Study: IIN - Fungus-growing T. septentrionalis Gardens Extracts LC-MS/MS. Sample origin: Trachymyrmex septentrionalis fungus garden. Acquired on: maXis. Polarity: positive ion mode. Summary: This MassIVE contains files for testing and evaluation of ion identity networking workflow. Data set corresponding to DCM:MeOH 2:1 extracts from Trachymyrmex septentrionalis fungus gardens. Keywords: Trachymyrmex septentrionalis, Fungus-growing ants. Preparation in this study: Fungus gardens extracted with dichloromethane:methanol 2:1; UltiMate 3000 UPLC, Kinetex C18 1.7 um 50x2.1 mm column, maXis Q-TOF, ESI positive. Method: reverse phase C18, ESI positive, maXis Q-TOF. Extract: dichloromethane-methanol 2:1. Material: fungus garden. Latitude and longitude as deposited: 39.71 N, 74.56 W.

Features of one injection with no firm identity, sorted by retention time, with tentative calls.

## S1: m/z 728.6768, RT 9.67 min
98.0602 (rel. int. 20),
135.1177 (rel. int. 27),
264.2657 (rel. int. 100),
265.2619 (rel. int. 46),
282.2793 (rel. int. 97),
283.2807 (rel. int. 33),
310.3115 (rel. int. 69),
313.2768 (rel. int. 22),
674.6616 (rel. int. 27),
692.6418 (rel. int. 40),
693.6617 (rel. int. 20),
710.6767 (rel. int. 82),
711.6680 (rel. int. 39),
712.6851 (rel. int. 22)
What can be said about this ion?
Ion formula probably C44H90NO6+. A better scan would help confirm this.

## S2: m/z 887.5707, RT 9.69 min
227.2088 (rel. int. 13),
291.1663 (rel. int. 13) C11H23N4O5+,
309.0960 (rel. int. 17) C16H13N4O3+,
367.1095 (rel. int. 12),
547.2384 (rel. int. 18),
548.2277 (rel. int. 18),
549.2463 (rel. int. 31) C33H33N4O4+,
559.2213 (rel. int. 12) C35H31N2O5+,
563.3226 (rel. int. 13),
591.2578 (rel. int. 41) C35H35N4O5+,
592.2533 (rel. int. 16),
609.2646 (rel. int. 100),
610.2791 (rel. int. 52),
611.2285 (rel. int. 15)
What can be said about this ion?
Ion formula probably C55H75N4O6+.
Structure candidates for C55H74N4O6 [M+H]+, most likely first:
- 0.20 Bacteriochlorophyll B, CC=C1c2cc3[nH]c4c(c3C)C(=O)C(C(=O)OC)c4c3nc(cc4[nH]c(cc(n2)C1C)c(C(C)=O)c4C)C(C)C3CCC(=O)OCC=C(C)CCCC(C)CCCC(C)CCCC(C)C
- 0.03 C=Cc1c(=CO)c2cc3nc(c4c5nc(cc6[nH]c(cc1[nH]2)c(C)c6CC)=C(C)C5=C(O)C4C(=O)OC)C(CCC(=O)OCC=C(C)CCCC(C)CCCC(C)CCCC(C)C)C3C
- 0.77 something else

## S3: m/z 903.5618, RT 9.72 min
565.2479 (rel. int. 40) C33H33N4O5+,
567.2600 (rel. int. 36) C33H35N4O5+,
568.2651 (rel. int. 27) C35H38NO6+,
593.2595 (rel. int. 35) C36H37N2O6+,
607.2778 (rel. int. 42) C37H39N2O6+,
625.2635 (rel. int. 31) C35H37N4O7+,
626.2841 (rel. int. 50) C36H40N3O7+,
627.2833 (rel. int. 67) C35H39N4O7+,
628.2991 (rel. int. 52) C36H42N3O7+,
885.5562 (rel. int. 37) C55H73N4O6+ (loss of H2O),
901.5298 (rel. int. 27),
901.5796 (rel. int. 38),
901.6159 (rel. int. 46),
903.5538 (rel. int. 100) C55H75N4O7+ precursor
What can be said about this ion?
Ion formula probably C55H75N4O7+. This spectrum alone may not be enough to confirm it.

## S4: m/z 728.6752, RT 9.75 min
163.1102 (rel. int. 30) C11H15O+,
184.0721 (rel. int. 15),
215.1379 (rel. int. 15),
264.2623 (rel. int. 19),
265.2534 (rel. int. 31) C18H33O+,
282.2802 (rel. int. 100) C18H36NO+,
283.2892 (rel. int. 38),
296.2950 (rel. int. 18) C19H38NO+,
300.2874 (rel. int. 38) C18H38NO2+,
310.3142 (rel. int. 36),
329.3248 (rel. int. 16),
693.6592 (rel. int. 20),
710.6705 (rel. int. 31) C44H88NO5+ (loss of H2O),
711.6727 (rel. int. 31)
Which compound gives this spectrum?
A weak lead: Cer 44:0;O5, C44H89NO6, [M+H]+.

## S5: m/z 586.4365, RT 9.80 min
97.1027 (rel. int. 7),
250.0655 (rel. int. 7),
282.1596 (rel. int. 8),
286.1520 (rel. int. 7),
324.2049 (rel. int. 7),
362.1858 (rel. int. 27) C20H29NO3P+,
418.2492 (rel. int. 45) C24H37NO3P+,
474.3132 (rel. int. 100) C28H45NO3P+,
475.3172 (rel. int. 39),
476.3289 (rel. int. 5) C28H47NO3P+,
530.3762 (rel. int. 32) C32H53NO3P+ (loss of C4H8),
531.3811 (rel. int. 25),
558.0239 (rel. int. 9),
586.4377 (rel. int. 14) C36H61NO3P+ precursor
What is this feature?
Ion C36H61NO3P+, likely [M+H]+ of C36H60NO3P; structure open. Class: Benzene and substituted derivatives.
Structure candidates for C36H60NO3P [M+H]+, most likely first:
- 0.11 CCCCN(CCCC)P(=O)(Oc1ccc(C(C)(C)C)cc1C(C)(C)C)Oc1ccc(C(C)(C)C)cc1C(C)(C)C (in silico)
- 0.03 CC(C)(C)c1cc(C(C)(C)C)c(OP(N)(=O)Oc2c(C(C)(C)C)cc(C(C)(C)C)cc2C(C)(C)C)c(C(C)(C)C)c1 (in silico)
- 0.86 something else

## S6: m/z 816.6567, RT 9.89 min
161.1318 (rel. int. 23) C12H17+,
262.2529 (rel. int. 29) C18H32N+,
263.2582 (rel. int. 17),
280.2608 (rel. int. 48) C18H34NO+,
298.2796 (rel. int. 15),
338.3395 (rel. int. 16) C22H44NO+,
356.3576 (rel. int. 9),
542.4623 (rel. int. 10),
591.4939 (rel. int. 21),
636.5950 (rel. int. 100) C40H78NO4+,
637.5924 (rel. int. 57) C44H77O2+,
638.5934 (rel. int. 21),
654.6103 (rel. int. 41),
655.6063 (rel. int. 14) C44H79O3+
What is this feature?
Ion C46H90NO10+, likely [M+H]+ of C46H89NO10; structure open. Class: Sphingolipids.

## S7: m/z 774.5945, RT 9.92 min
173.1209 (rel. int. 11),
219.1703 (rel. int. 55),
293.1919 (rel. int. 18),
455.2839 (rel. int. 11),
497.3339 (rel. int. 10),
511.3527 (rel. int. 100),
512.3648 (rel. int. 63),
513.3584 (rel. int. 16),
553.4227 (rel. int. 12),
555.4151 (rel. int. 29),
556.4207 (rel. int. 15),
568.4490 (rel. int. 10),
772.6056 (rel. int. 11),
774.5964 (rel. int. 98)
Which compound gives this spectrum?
Formula: undetermined. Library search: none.

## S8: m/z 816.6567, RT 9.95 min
250.2543 (rel. int. 9) C17H32N+,
262.2540 (rel. int. 18) C18H32N+,
263.2474 (rel. int. 16),
280.2600 (rel. int. 41),
281.2620 (rel. int. 11),
298.2710 (rel. int. 13),
299.2750 (rel. int. 13) C22H35+,
356.3546 (rel. int. 9) C22H46NO2+,
618.5837 (rel. int. 23) C40H76NO3+,
636.5882 (rel. int. 100) C40H78NO4+,
637.6017 (rel. int. 26),
638.6064 (rel. int. 9),
654.6050 (rel. int. 20) C40H80NO5+,
655.6080 (rel. int. 18)
What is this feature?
Probably HexCer 40:1;O4, C46H89NO10, as [M+H]+.
